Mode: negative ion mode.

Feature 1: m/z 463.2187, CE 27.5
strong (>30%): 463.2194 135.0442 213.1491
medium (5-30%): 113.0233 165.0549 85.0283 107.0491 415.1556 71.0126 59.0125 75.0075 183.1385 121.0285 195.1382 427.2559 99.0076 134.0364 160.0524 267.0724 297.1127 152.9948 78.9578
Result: C21H35O11-; most likely C21H36O11 as [M-H]-. No structure assigned.

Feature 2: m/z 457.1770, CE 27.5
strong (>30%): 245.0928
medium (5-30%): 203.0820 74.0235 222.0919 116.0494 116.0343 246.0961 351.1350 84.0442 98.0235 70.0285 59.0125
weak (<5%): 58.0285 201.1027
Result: Likely metal adduct ion. Confidence 0.54.

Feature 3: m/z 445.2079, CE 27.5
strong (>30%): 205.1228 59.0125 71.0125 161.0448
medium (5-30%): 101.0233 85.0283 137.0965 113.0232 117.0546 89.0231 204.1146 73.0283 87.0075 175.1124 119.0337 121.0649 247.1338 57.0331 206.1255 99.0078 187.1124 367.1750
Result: Ion formula probably C21H33O10-. The call may need more than this one scan.

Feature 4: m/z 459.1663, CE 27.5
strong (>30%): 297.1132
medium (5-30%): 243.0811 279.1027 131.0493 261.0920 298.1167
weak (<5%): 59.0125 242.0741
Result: C24H27O9-; most likely C24H28O9 as [M-H]-. No structure assigned. Confidence 0.84.
Peak formulas, by exact mass: 261.0920 C18H13O2- | 279.1027 C18H15O3- | 297.1132 C18H17O4-

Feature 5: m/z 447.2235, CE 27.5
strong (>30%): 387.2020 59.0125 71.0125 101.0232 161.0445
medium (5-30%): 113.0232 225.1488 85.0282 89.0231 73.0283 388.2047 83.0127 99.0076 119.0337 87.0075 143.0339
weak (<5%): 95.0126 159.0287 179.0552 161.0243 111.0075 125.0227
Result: Ion formula probably C21H35O10-. The call may need more than this one scan.

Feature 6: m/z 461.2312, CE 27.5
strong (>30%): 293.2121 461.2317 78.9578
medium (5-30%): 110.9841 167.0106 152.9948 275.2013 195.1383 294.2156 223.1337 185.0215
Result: Composition C22H38O8P-; not identified further.

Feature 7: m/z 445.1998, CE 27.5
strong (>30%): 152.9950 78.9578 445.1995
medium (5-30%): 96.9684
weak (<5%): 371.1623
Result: Composition C21H34O8P-; not identified further.

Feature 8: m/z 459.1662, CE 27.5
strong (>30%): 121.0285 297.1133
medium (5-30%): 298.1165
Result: C24H27O9-; most likely C24H28O9 as [M-H]-. No structure assigned.

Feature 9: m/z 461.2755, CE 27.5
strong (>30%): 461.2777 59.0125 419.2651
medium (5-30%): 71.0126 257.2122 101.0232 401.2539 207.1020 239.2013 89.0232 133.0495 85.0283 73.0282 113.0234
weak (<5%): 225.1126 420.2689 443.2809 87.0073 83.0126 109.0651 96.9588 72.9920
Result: Composition C23H41O9-; not identified further.

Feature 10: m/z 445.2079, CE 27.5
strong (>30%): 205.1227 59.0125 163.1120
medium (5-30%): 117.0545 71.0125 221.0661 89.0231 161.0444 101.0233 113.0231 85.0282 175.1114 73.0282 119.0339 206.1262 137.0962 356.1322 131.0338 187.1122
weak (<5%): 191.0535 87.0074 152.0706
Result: Ion formula probably C21H33O10-. The call may need more than this one scan.

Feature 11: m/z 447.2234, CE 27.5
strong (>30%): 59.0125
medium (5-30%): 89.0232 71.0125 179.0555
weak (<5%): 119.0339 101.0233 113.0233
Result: Ion formula probably C21H35O10-. The call may need more than this one scan.

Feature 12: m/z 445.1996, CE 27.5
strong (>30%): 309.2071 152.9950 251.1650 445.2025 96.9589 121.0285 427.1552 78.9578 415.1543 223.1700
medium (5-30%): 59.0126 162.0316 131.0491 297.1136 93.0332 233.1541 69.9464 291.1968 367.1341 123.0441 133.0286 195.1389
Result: Ion formula probably C21H34O8P-.

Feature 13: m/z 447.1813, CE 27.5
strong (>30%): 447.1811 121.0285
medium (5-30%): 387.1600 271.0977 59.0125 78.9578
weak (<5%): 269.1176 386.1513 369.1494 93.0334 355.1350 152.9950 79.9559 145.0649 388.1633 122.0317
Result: Ion formula probably C27H27O6-.

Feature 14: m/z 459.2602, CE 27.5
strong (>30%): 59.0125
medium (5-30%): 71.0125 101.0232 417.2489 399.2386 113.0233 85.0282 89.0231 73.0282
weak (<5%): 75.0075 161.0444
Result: Ion formula probably C23H39O9-. The call may need more than this one scan.

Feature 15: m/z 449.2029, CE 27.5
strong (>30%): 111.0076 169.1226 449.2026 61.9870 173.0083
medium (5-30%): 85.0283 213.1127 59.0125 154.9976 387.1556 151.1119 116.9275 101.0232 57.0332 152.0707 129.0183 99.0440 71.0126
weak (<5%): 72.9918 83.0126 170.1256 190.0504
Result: Ion formula probably C20H33O11-.

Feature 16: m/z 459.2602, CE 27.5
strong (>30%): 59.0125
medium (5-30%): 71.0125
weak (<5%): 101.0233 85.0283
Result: Ion formula probably C23H39O9-. The call may need more than this one scan.

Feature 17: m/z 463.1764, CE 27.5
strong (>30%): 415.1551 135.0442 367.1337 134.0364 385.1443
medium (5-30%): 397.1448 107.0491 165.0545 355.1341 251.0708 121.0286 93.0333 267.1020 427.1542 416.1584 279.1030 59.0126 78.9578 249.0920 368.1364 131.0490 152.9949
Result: Ion formula probably C27H27O7-.

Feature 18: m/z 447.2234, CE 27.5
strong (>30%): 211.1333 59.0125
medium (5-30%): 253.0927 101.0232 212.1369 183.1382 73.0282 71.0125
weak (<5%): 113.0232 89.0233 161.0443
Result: Ion formula probably C21H35O10-. The call may need more than this one scan.

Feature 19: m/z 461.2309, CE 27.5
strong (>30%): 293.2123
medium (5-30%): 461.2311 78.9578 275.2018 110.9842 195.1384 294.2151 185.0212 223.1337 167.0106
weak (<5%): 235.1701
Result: C22H38O8P-; most likely C22H39O8P as [M-H]-. No structure assigned. Class: Glycerophospholipids. Confidence 0.86.
Peak formulas, by exact mass: 223.1337 C13H19O3- | 235.1701 C15H23O2- | 275.2018 C18H27O2- | 293.2123 C18H29O3- | 461.2311 precursor
Possible structures for C22H39O8P [M-H]- (probability): CCC=CCC1OC1CC=CCCCCCCCC(=O)OCC(O)COP(=O)(O)OC (in silico): 0.15 | CCCCCC(=O)C=CC=CCCCCCCCC(=O)OCC(O)COP(=O)(O)OC (in silico): 0.07 | other: 0.78

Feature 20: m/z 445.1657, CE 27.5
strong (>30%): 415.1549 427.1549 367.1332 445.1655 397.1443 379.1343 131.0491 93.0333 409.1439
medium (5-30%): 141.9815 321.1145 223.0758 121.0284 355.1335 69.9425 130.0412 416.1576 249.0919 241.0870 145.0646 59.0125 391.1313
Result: By mass alone: 130.0412 C7H4N3-.

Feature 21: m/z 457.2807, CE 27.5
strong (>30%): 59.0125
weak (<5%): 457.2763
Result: Ion formula probably C24H41O8-.

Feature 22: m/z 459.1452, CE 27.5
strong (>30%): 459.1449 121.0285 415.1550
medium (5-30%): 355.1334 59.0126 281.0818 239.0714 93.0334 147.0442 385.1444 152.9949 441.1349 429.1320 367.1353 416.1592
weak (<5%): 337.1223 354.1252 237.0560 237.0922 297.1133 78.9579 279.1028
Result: Ion formula probably C27H23O7-.

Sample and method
Organism listed for the study: Cucurbita moschata
Acquired on: Q Exactive
Data set: Reference metabolome of Cucurbita moschata, several tissues, redundant spectra removed
